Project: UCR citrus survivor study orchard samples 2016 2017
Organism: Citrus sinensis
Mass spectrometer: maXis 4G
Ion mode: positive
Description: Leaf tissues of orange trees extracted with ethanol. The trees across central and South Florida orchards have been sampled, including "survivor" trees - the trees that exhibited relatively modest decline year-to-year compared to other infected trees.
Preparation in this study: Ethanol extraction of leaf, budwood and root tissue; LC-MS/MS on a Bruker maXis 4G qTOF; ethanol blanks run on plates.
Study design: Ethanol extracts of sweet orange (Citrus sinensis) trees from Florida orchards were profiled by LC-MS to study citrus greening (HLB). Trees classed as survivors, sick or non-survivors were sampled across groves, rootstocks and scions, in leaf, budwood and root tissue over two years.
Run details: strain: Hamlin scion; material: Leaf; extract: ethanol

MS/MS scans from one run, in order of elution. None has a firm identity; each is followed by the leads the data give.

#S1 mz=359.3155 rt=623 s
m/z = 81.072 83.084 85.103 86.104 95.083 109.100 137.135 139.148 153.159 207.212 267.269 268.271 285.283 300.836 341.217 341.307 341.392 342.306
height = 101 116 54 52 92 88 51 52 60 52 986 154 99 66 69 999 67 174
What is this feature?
The ion is C21H43O4+. A better scan would help confirm this.
Peak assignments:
  341.307 C21H41O3+
  267.269 C18H35O+
  139.148 C10H19+
  109.100 C8H13+

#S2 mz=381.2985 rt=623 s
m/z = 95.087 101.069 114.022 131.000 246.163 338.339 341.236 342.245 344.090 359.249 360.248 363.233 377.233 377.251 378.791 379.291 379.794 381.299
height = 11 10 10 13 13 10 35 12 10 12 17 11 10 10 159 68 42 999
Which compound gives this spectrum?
The ion is C21H42NaO4+. Another ion of the same compound would help confirm this.

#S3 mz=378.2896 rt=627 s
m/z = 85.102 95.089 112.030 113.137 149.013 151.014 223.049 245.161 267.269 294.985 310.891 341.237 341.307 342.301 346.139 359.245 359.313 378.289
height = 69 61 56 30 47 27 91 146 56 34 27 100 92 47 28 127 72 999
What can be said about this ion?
Small ions: 85.102 C6H13+.

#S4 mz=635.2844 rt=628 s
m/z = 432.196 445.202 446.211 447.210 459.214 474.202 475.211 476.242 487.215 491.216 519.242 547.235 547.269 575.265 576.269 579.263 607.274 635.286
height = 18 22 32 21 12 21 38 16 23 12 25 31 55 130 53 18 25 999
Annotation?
C37H39N4O6+; most likely C37H38N4O6 as [M+H]+. No structure assigned.
Peak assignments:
  635.286 C37H39N4O6+ precursor
  579.263 C34H35N4O5+
  575.265 C35H35N4O4+
  547.269 C34H35N4O3+
  547.235 C33H31N4O4+
  519.242 C32H31N4O3+
  491.216 C28H31N2O6+
  476.242 C29H34NO5+
  447.210 C35H27+
  432.196 C30H26NO2+

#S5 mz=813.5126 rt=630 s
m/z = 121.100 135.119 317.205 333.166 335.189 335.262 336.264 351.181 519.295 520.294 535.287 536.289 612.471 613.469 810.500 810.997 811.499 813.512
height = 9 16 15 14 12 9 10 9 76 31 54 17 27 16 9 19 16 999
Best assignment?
Ion formula probably C45H74NaO11+.
Peak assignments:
  813.512 C45H74NaO11+ precursor
  351.181 C19H27O6+

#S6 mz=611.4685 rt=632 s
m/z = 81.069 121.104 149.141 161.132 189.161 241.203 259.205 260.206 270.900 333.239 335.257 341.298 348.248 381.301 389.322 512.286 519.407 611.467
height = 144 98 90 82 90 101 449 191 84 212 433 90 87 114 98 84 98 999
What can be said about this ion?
Ion formula probably C39H63O5+.

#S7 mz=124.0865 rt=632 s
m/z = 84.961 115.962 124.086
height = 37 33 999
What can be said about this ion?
Ion formula probably C6H10N3+.

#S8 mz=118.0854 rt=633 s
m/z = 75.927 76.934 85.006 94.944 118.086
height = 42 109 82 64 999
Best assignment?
Ion formula probably C5H12NO2+.

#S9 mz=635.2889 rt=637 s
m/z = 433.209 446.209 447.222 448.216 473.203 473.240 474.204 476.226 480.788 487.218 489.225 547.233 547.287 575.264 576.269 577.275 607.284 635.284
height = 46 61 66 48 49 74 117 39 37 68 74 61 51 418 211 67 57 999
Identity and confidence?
C37H39N4O6+; most likely C37H38N4O6 as [M+H]+. No structure assigned. A better scan would help confirm this.
Peak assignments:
  635.284 C37H39N4O6+ precursor
  575.264 C35H35N4O4+
  547.233 C33H31N4O4+
  447.222 C22H31N4O6+

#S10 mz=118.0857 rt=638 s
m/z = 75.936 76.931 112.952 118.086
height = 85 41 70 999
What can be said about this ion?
Ion formula probably C5H12NO2+. A better scan would help confirm this.

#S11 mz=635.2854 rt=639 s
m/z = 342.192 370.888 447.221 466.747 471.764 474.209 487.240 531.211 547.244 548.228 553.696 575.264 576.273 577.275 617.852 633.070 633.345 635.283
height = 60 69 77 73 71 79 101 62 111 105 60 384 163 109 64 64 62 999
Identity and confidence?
C37H39N4O6+; most likely C37H38N4O6 as [M+H]+. No structure assigned. A better scan would help confirm this.
Peak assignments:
  635.283 C37H39N4O6+ precursor
  575.264 C35H35N4O4+
  531.211 C35H31O5+
  487.240 C33H31N2O2+
  342.192 C17H28NO6+

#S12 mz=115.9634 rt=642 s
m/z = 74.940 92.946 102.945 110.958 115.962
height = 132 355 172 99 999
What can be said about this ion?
Likely inorganic or metal-containing ion.

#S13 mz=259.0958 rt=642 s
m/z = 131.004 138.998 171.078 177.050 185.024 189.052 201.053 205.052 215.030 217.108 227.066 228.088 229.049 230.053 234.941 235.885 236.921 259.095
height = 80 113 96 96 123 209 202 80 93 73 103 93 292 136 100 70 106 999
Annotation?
Ion formula probably C15H15O4+.

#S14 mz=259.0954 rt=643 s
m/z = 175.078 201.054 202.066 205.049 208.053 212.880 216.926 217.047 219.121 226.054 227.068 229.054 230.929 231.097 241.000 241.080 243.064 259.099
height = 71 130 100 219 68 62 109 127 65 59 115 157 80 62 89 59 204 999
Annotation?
C15H15O4+; most likely C15H14O4 as [M+H]+. No structure assigned.

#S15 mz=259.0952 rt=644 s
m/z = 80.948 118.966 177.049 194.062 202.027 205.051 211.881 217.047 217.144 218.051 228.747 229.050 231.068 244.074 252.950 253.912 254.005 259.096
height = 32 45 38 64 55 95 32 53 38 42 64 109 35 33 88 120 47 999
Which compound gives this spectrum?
The ion is C15H15O4+. A better scan would help confirm this.

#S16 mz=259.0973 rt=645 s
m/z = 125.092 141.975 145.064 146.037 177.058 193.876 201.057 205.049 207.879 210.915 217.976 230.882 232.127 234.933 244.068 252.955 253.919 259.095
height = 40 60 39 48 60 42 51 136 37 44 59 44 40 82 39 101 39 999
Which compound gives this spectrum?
Ion formula probably C15H15O4+.

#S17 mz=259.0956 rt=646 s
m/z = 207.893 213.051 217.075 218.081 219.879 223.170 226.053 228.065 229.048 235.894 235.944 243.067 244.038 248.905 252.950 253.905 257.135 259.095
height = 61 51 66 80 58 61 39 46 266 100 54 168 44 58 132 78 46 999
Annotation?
The ion is C15H15O4+. A better scan would help confirm this.

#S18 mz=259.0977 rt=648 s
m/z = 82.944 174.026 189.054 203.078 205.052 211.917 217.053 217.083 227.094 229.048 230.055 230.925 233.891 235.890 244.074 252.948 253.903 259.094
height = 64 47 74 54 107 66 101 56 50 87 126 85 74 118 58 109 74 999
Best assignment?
The ion is C15H15O4+. A better scan would help confirm this.

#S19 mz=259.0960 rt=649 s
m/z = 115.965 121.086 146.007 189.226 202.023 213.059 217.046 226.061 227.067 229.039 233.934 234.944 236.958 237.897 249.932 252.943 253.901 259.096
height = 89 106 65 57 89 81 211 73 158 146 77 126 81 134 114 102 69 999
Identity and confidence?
The ion is C15H15O4+. A better scan would help confirm this.

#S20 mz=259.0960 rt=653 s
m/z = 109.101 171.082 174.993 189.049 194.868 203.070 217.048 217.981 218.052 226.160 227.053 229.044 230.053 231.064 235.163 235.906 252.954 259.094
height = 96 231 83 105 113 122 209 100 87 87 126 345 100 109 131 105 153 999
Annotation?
Ion formula probably C15H15O4+.

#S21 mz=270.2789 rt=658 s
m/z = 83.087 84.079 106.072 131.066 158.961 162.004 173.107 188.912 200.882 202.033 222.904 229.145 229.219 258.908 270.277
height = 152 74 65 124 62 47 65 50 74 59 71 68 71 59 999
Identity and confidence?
Ion formula probably C17H36NO+. A better scan would help confirm this.

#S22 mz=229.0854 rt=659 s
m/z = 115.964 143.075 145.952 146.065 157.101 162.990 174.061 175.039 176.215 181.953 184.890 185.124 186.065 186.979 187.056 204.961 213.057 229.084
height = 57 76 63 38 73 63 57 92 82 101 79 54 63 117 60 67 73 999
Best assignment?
The ion is C14H13O3+. A better scan would help confirm this.

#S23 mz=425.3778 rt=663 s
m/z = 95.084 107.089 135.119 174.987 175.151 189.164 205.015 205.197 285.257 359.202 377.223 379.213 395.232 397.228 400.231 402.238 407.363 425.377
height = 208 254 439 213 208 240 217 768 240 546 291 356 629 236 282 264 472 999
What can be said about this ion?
Ion formula probably C30H49O+. Much of the strong signal is not assigned to this ion.

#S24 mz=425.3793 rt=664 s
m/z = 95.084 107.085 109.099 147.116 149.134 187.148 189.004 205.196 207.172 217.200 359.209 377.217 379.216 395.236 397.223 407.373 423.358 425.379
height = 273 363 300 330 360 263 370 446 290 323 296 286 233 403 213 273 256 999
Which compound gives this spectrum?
Ion formula probably C30H49O+. Much of the strong signal is not assigned to this ion.

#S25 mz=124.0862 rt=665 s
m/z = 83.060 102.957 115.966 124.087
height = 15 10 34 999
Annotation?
The ion is C6H10N3+. A better scan would help confirm this.
